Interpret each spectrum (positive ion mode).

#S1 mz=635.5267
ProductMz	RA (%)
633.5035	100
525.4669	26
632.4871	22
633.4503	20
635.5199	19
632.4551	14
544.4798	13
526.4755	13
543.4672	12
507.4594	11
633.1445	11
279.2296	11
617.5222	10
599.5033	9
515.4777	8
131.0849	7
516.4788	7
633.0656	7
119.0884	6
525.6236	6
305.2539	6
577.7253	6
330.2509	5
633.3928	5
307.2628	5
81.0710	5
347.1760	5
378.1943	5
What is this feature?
Composition C39H71O6+; not identified further. A better scan would help confirm this. tR 756 s.

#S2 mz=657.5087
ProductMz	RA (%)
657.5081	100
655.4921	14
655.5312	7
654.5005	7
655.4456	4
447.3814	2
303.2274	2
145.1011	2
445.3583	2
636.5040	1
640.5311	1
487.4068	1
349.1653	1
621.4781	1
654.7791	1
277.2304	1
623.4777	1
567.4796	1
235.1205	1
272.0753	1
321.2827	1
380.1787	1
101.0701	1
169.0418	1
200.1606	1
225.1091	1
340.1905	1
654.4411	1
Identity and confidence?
Best ion formula, uncertain: C39H70NaO6+. A better scan would help confirm this. tR 757 s.

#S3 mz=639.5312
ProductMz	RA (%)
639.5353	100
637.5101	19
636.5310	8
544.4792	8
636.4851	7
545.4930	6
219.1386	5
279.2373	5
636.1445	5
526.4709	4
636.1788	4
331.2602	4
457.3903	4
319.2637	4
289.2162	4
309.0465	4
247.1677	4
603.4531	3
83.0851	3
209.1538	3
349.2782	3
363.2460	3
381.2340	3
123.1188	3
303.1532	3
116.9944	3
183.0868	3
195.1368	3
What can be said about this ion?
Low-mass fragments fit 83.0851 C6H11+. tR 757 s.

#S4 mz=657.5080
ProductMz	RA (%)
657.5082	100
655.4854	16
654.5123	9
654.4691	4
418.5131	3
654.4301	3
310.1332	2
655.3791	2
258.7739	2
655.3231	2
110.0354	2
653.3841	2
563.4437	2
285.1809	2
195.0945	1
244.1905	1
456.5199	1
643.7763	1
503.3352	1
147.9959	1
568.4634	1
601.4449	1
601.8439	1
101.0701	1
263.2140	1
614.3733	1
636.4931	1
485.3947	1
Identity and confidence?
Best ion formula, uncertain: C39H70NaO6+. A better scan would help confirm this. tR 758 s.

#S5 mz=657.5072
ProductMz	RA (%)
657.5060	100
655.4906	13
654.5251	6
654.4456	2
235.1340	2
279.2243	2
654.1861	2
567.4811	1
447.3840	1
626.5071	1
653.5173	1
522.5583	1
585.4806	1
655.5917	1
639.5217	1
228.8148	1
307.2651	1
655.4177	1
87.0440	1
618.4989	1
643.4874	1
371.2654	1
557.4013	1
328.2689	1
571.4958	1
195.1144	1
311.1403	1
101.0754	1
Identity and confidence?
Best ion formula, uncertain: C39H70NaO6+. A better scan would help confirm this. tR 759 s.

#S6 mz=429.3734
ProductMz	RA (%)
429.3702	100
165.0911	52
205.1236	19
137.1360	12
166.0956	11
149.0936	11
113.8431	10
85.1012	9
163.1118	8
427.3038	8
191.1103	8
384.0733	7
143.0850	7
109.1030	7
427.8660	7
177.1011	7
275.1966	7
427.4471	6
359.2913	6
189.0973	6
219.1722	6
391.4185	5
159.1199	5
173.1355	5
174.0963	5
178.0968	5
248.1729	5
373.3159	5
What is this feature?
Composition C29H49O2+; not identified further. tR 759 s.

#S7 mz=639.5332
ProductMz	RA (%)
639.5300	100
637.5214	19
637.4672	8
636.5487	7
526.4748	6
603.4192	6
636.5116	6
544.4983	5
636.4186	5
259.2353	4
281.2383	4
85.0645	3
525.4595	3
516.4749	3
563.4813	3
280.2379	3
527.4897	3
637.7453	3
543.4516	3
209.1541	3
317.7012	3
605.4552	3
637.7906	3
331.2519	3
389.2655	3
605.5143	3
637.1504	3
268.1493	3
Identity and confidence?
Best ion formula, uncertain: C40H72NaO4+. Another ion of the same compound would help confirm this. tR 759 s.

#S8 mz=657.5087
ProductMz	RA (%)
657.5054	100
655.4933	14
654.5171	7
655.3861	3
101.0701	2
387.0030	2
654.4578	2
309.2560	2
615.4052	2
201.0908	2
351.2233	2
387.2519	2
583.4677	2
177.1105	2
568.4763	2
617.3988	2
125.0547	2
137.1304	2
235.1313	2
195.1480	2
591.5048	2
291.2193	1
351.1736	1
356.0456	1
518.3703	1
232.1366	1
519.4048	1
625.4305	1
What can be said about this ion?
Best ion formula, uncertain: C39H70NaO6+. A better scan would help confirm this. tR 760 s.

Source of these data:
Source: Mus musculus
Instrument: maXis
Preparation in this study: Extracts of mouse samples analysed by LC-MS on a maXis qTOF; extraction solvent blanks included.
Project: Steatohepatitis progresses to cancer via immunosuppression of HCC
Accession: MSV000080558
